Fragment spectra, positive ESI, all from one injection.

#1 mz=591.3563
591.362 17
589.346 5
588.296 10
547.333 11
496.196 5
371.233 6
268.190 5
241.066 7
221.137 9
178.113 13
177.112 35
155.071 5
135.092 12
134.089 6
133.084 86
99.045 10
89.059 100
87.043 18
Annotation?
Likely HO-PEG13-OH, OCCOCCOCCOCCOCCOCCOCCOCCOCCOCCOCCOCCOCCO (C26H54O14, [M+H]+). This scan alone may not settle the call. (p = 0.78). Retention 84 s.
Assigned peaks: 591.362 precursor | 221.137 C10H21O5+ | 177.112 C8H17O4+ | 89.059 C4H9O2+ | 87.043 C4H7O2+
Possible structures for C26H54O14 [M+H]+ (probability): 0.78 HO-PEG13-OH, OCCOCCOCCOCCOCCOCCOCCOCCOCCOCCOCCOCCOCCO | 0.22 other

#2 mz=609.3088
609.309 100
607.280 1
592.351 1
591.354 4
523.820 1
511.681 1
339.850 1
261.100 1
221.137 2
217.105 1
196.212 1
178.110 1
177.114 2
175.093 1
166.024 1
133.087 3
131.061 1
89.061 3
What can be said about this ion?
By mass alone: 166.024 C6H4N3O3+. Retention 69 s.

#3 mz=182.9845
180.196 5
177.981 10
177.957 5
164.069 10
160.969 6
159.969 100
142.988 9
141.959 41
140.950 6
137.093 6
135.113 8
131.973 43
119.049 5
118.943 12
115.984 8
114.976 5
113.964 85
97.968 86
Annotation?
Reads as inorganic or metal-containing ion. (p = 0.80). Retention 62 s.

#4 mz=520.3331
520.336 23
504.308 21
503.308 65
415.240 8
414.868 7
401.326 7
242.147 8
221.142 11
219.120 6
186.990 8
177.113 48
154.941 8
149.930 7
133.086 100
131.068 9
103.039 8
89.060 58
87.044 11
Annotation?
Likely undecaethylene glycol, OCCOCCOCCOCCOCCOCCOCCOCCOCCOCCOCCO (C22H46O12, [M+NH4]+). This scan alone may not settle the call. (p = 0.78). Retention 63 s.
Assigned peaks: 520.336 precursor | 133.086 C6H13O3+ | 103.039 C4H7O3+ | 89.060 C4H9O2+ | 87.044 C4H7O2+
Possible structures for C22H46O12 [M+NH4]+ (probability): 0.78 undecaethylene glycol, OCCOCCOCCOCCOCCOCCOCCOCCOCCOCCOCCO | 0.22 other

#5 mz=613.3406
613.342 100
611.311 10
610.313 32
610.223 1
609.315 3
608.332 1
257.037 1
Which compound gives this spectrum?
Ion formula probably C26H54NaO14+. Another ion of the same compound would help confirm this. Retention 71 s.

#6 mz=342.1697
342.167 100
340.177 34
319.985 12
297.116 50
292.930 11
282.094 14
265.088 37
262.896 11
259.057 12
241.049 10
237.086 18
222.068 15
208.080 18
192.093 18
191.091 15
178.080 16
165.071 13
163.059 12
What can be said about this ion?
Ion formula probably C20H24NO4+. Some main peaks are unassigned, so the spectrum may be mixed. Retention 83 s.

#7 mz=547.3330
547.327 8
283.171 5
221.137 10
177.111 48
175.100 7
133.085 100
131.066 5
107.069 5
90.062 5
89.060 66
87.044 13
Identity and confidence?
[M+H]+ of C24H50O13; best candidate, uncertain: dodecaethylene glycol, OCCOCCOCCOCCOCCOCCOCCOCCOCCOCCOCCOCCO. (p = 0.69). Retention 70 s.
Assigned peaks: 547.327 precursor | 221.137 C10H21O5+ | 177.111 C8H17O4+ | 133.085 C6H13O3+ | 107.069 C4H11O3+ | 89.060 C4H9O2+ | 87.044 C4H7O2+
Possible structures for C24H50O13 [M+H]+ (probability): 0.69 dodecaethylene glycol, OCCOCCOCCOCCOCCOCCOCCOCCOCCOCCOCCOCCO | 0.31 other

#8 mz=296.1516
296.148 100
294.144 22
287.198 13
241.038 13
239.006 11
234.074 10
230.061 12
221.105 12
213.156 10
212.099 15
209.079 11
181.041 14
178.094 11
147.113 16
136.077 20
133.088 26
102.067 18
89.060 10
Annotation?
By mass alone: 89.060 C4H9O2+. Commonly read as 89.060 (polyethylene glycol unit), though other structures fit. Retention 81 s.

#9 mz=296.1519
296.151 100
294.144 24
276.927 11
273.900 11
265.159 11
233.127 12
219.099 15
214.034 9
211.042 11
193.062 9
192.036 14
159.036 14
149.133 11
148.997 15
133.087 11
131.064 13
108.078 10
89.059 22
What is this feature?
By mass alone: 89.059 C4H9O2+. Commonly read as 89.059 (polyethylene glycol unit), though other structures fit. Retention 77 s.

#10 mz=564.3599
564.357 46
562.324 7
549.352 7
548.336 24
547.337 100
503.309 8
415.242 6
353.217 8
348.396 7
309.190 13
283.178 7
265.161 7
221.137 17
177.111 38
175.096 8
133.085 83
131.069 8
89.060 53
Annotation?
Composition C24H54NO13+; not identified further. This scan alone may not settle the call. (p = 0.93). Retention 63 s.
Assigned peaks: 564.357 precursor | 309.190 C14H29O7+ | 221.137 C10H21O5+ | 177.111 C8H17O4+ | 175.096 C8H15O4+ | 133.085 C6H13O3+ | 89.060 C4H9O2+

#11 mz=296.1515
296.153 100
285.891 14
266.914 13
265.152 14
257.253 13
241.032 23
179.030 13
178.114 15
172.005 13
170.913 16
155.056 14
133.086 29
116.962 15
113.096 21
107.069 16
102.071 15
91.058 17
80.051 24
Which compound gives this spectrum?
By mass alone: 133.086 C6H13O3+, 113.096 C7H13O+. Commonly read as 133.086 (polyethylene glycol unit), though other structures fit. Retention 68 s.

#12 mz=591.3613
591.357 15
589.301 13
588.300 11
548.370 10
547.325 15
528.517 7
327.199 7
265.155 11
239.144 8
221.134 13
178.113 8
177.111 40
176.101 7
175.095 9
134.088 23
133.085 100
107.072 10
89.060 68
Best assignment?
By mass alone: 133.085 C6H13O3+, 89.060 C4H9O2+. Commonly read as 133.085 (polyethylene glycol unit), 89.060 (polyethylene glycol unit), though other structures fit. Retention 83 s.

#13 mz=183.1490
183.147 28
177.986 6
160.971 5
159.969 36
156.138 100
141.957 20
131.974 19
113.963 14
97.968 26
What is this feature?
C10H19N2O+; most likely C10H18N2O as [M+H]+. No structure assigned. Retention 75 s.

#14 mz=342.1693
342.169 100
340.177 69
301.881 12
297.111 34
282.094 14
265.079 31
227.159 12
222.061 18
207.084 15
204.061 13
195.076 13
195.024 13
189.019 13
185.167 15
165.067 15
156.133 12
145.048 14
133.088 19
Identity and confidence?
Composition C20H24NO4+; not identified further. Some main peaks are unassigned, so the spectrum may be mixed. Retention 85 s.

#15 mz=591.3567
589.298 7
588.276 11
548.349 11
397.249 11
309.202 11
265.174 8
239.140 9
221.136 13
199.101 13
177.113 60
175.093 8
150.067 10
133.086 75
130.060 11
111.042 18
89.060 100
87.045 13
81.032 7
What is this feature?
Likely HO-PEG13-OH, OCCOCCOCCOCCOCCOCCOCCOCCOCCOCCOCCOCCOCCO (C26H54O14, [M+H]+). Likely class: Organooxygen compounds. (p = 0.85). Retention 76 s.
Assigned peaks: 150.067 C9H10O2+• | 133.086 C6H13O3+ | 89.060 C4H9O2+ | 87.045 C4H7O2+
Possible structures for C26H54O14 [M+H]+ (probability): 0.85 HO-PEG13-OH, OCCOCCOCCOCCOCCOCCOCCOCCOCCOCCOCCOCCOCCO | 0.15 other

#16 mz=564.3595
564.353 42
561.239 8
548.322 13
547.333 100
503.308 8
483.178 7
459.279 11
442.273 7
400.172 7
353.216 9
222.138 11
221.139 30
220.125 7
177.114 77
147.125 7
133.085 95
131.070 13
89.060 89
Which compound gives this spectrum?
Composition C24H54NO13+; not identified further. Likely class: Organooxygen compounds. (p = 1.00). Retention 65 s.
Assigned peaks: 564.353 precursor | 459.279 C20H43O11+ | 221.139 C13H19NO2+• | 177.114 C11H15NO+• | 133.085 C6H13O3+ | 131.070 C6H11O3+ | 89.060 C4H9O2+

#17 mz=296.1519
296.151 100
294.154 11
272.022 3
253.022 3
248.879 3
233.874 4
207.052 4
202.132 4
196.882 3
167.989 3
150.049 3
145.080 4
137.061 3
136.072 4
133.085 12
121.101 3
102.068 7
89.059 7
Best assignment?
By mass alone: 133.085 C6H13O3+, 121.101 C9H13+, 89.059 C4H9O2+. Commonly read as 133.085 (polyethylene glycol unit), 89.059 (polyethylene glycol unit), though other structures fit. Retention 80 s.

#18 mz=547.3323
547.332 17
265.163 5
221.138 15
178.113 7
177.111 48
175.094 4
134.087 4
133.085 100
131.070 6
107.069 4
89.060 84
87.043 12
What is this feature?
Likely dodecaethylene glycol, OCCOCCOCCOCCOCCOCCOCCOCCOCCOCCOCCOCCO (C24H50O13, [M+H]+). (p = 0.71). Retention 72 s.
Assigned peaks: 547.332 precursor | 265.163 C12H25O6+ | 221.138 C10H21O5+ | 177.111 C8H17O4+ | 133.085 C6H13O3+ | 131.070 C6H11O3+ | 107.069 C4H11O3+ | 89.060 C4H9O2+ | 87.043 C4H7O2+
Possible structures for C24H50O13 [M+H]+ (probability): 0.71 dodecaethylene glycol, OCCOCCOCCOCCOCCOCCOCCOCCOCCOCCOCCOCCO | 0.29 other

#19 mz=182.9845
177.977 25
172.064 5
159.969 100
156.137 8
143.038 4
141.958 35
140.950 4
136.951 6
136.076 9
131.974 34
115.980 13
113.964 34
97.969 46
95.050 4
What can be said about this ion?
Reads as inorganic or metal-containing ion. (p = 0.80). Retention 63 s.

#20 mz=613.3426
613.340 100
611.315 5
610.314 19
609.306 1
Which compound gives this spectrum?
Ion formula probably C26H54NaO14+. Another ion of the same compound would help confirm this. Retention 85 s.

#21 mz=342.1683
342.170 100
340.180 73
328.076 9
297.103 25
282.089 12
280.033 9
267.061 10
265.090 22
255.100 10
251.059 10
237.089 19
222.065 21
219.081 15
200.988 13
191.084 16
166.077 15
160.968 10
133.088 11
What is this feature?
Composition C20H24NO4+; not identified further. This scan alone may not settle the call. Retention 85 s.

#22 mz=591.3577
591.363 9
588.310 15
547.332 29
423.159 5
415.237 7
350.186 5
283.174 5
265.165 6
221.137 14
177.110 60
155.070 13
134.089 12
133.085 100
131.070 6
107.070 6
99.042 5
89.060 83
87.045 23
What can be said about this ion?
Likely HO-PEG13-OH, OCCOCCOCCOCCOCCOCCOCCOCCOCCOCCOCCOCCOCCO (C26H54O14, [M+H]+). (p = 0.89). Retention 81 s.
Assigned peaks: 591.363 precursor | 547.332 C24H51O13+ (loss of C2H4O) | 283.174 C12H27O7+ | 265.165 C12H25O6+ | 221.137 C10H21O5+ | 155.070 C8H11O3+ | 133.085 C6H13O3+ | 131.070 C6H11O3+ | 107.070 C4H11O3+ | 89.060 C4H9O2+
Possible structures for C26H54O14 [M+H]+ (probability): 0.89 HO-PEG13-OH, OCCOCCOCCOCCOCCOCCOCCOCCOCCOCCOCCOCCOCCO | 0.11 other

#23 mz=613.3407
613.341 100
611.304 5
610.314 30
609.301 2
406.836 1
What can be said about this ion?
Ion formula probably C26H54NaO14+. Another ion of the same compound would help confirm this. Retention 67 s.

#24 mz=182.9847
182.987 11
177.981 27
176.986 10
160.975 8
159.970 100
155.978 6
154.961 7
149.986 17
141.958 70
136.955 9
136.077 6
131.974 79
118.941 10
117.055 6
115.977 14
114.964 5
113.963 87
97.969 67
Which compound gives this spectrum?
Reads as inorganic or metal-containing ion. (p = 0.80). Retention 62 s.

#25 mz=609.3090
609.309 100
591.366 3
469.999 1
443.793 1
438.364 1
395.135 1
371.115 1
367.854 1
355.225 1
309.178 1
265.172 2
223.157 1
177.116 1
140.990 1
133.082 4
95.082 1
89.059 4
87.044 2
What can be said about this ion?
By mass alone: 89.059 C4H9O2+, 87.044 C4H7O2+. Commonly read as 89.059 (polyethylene glycol unit), though other structures fit. Retention 67 s.

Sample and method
Organism or sample type: Homo sapiens
MS platform: maXis
Run details: method: maXis QTOF LC-MS; treatment: diet with fewer than 10 types of plants
Study: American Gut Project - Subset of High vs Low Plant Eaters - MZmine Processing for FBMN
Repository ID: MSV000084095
